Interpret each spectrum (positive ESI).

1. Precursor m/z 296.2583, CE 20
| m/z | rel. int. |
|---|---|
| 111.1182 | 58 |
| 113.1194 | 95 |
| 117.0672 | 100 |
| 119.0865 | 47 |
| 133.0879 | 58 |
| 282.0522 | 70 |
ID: Tentative composition C18H34NO2+. May be an in-source fragment. RT = 7.0 min

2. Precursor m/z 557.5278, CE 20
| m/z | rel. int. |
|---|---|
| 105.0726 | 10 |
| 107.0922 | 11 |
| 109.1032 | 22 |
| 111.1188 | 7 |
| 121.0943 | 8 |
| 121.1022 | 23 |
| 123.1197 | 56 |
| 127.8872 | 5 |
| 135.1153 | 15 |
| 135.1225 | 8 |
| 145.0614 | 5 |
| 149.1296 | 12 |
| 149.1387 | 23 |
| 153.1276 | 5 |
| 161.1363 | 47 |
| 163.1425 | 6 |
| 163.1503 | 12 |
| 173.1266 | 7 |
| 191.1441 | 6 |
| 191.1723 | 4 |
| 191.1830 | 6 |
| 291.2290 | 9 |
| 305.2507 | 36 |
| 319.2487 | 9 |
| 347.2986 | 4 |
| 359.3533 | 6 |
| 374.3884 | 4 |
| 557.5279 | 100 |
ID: Tentative composition C38H69O2+. This ion alone may not settle the call. Much of the strong signal is not assigned to this ion. RT = 7.0 min

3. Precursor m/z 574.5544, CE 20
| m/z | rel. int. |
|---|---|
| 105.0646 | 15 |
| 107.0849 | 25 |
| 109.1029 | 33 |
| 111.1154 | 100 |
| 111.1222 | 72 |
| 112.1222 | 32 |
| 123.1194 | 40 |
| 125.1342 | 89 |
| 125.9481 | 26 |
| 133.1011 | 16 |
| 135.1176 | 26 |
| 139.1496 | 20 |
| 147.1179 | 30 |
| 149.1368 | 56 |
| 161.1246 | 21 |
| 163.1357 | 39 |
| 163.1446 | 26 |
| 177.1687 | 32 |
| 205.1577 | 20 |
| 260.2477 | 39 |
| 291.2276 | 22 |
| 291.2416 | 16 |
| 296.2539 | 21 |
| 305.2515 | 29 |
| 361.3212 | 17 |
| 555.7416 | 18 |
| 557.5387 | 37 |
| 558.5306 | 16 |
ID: Tentative composition C38H72NO2+. Much of the strong signal is not assigned to this ion. RT = 7.0 min

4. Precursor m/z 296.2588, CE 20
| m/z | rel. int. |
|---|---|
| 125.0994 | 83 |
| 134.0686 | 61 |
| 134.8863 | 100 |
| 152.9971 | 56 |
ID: Tentative composition C18H34NO2+. May be an in-source fragment. Much of the strong signal is not assigned to this ion. RT = 7.0 min

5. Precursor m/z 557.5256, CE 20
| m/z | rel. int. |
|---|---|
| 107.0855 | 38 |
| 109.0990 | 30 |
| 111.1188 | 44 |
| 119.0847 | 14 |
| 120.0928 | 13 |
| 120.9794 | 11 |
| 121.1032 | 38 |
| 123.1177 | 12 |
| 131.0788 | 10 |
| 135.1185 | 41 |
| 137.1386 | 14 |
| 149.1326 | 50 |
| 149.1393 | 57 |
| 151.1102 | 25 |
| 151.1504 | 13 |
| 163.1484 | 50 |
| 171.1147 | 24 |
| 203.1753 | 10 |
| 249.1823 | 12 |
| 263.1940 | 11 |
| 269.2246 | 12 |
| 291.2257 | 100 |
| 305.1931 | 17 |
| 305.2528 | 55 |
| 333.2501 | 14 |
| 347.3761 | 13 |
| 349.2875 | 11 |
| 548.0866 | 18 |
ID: Tentative composition C38H69O2+. This ion alone may not settle the call. Much of the strong signal is not assigned to this ion. RT = 7.0 min

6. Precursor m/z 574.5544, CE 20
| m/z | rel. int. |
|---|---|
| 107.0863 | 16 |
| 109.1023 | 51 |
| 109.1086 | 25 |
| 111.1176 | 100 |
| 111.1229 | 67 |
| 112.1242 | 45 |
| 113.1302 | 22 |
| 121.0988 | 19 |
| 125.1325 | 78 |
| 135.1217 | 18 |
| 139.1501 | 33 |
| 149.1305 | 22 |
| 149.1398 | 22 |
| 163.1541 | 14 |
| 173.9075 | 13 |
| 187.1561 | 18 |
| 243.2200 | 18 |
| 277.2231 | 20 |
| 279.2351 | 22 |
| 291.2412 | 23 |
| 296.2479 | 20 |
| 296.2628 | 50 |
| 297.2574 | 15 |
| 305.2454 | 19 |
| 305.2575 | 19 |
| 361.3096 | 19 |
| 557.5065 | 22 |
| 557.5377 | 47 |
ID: Tentative composition C38H72NO2+. This scan alone may not settle the call. Much of the strong signal is not assigned to this ion. RT = 7.0 min

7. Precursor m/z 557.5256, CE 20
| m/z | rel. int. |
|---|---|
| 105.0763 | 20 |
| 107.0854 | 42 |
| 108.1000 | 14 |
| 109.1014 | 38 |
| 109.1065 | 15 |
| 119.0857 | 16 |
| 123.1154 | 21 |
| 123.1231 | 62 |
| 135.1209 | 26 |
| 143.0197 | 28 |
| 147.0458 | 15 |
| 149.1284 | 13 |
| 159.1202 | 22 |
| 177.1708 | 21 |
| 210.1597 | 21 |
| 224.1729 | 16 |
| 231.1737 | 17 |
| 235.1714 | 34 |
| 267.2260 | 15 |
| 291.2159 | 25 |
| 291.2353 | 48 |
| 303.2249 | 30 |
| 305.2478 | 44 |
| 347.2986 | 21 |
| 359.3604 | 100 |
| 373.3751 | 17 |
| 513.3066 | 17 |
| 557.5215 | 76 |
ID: By mass alone: 119.0857 C9H11+, 109.1014 C8H13+, 107.0854 C8H11+. RT = 7.0 min

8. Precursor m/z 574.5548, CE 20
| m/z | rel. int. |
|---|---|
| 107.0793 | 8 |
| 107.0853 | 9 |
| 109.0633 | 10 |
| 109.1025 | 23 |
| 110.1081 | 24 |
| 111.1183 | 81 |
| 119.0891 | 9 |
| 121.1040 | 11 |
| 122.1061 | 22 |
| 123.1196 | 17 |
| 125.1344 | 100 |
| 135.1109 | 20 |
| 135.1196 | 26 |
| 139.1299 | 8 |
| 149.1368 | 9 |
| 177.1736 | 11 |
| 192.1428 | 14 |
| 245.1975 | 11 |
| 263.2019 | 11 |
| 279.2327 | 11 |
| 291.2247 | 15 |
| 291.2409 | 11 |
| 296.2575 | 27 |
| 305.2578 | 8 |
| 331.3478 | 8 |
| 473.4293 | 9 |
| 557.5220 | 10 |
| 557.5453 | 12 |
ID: Tentative composition C38H72NO2+. Much of the strong signal is not assigned to this ion. RT = 7.0 min

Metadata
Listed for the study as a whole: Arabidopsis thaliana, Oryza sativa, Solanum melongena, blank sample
MS platform: Waters XEVO-G2QTOF
Title: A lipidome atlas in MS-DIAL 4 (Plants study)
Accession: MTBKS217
